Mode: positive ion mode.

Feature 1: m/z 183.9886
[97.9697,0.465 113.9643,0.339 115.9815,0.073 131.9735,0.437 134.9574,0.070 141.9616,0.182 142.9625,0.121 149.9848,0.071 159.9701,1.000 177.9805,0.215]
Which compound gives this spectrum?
Reads as inorganic or metal-containing ion. Estimated probability 0.80. Eluted at 1.5 min.

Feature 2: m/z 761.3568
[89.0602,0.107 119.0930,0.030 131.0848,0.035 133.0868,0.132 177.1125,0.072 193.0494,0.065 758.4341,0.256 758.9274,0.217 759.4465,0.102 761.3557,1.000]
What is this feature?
Low-mass fragments fit 89.0602 C4H9O2+. Eluted at 2.8 min.

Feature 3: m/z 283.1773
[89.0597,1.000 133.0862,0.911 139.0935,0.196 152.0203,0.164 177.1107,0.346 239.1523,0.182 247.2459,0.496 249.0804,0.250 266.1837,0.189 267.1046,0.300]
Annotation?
Ion formula probably C12H27O7+. A better scan would help confirm this. Much of the strong signal is not assigned to this ion. Eluted at 0.7 min.

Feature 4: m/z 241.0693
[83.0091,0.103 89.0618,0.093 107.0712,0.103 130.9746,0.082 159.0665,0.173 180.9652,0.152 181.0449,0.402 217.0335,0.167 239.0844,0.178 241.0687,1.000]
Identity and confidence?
Ion formula probably C9H14NaO6+. Eluted at 1.6 min.

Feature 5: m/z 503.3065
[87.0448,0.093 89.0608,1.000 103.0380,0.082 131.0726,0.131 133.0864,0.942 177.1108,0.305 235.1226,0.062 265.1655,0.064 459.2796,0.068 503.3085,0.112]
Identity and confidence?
[M+H]+ of C22H46O12, probably undecaethylene glycol, OCCOCCOCCOCCOCCOCCOCCOCCOCCOCCOCCO. A better scan would help confirm this. Estimated probability 0.76. Eluted at 2.4 min.
Chance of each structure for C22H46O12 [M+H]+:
  undecaethylene glycol, OCCOCCOCCOCCOCCOCCOCCOCCOCCOCCOCCO: 76%
  none of these: 24%
Peak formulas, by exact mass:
  503.3085 C22H47O12+ precursor
  265.1655 C12H25O6+
  133.0864 C6H13O3+
  89.0608 C4H9O2+
  87.0448 C4H7O2+

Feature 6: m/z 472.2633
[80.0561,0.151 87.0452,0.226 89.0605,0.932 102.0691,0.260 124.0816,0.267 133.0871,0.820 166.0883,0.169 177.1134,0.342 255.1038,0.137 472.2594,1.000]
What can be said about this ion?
Low-mass fragments fit 166.0883 C9H12NO2+, 89.0605 C4H9O2+, 87.0452 C4H7O2+. Eluted at 2.6 min.

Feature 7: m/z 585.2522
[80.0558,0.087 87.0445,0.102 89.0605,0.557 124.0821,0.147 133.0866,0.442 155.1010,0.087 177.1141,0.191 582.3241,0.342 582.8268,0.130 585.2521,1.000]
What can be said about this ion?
Low-mass fragments fit 89.0605 C4H9O2+, 87.0445 C4H7O2+. Eluted at 2.7 min.

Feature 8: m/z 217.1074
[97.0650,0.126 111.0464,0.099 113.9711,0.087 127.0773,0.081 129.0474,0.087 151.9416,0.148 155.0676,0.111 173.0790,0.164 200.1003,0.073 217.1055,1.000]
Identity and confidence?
Low-mass fragments fit 127.0773 C7H11O2+. Eluted at 1.7 min.

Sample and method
Source: Homo sapiens
MS platform: maXis
Study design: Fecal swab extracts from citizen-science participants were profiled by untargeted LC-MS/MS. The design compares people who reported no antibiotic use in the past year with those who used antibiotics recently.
This injection: method: RP C18 LC-MS/MS positive, maXis qTOF; material: feces (swab extract); extract: 90% ethanol
Data set: AMG 500 antibiotics 09222016
Tags: Fecal, American Gut, antibiotic
Repository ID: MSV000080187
